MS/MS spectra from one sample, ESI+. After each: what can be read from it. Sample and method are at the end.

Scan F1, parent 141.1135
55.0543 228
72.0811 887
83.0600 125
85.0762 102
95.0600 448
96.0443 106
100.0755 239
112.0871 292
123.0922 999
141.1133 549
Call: Low-mass fragments fit 112.0871 C5H10N3+, 100.0755 C5H10NO+, 95.0600 C5H7N2+, 85.0762 C4H9N2+, 83.0600 C4H7N2+, 72.0811 C4H10N+. Eluted at 5.9 min.

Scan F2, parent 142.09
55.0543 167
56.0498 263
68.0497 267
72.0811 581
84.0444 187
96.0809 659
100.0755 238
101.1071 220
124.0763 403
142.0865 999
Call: No annotation. Eluted at 5.9 min.

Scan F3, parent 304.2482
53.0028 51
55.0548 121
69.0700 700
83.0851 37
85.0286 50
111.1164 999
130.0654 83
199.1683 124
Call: Low-mass fragments fit 111.1164 C8H15+, 69.0700 C5H9+. Eluted at 5.9 min.

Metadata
Organism: Homo sapiens
Instrument: Q Exactive
Study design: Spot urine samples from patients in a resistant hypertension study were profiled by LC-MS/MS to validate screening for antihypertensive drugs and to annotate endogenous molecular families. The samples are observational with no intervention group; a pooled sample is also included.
Clinical group: resistant hypertension patients
Material: urine
Smoking: Smoker
Method: pHILIC, Q Exactive, positive mode MS/MS
Extract: chloroform/methanol/water (1:3:1)
Dataset: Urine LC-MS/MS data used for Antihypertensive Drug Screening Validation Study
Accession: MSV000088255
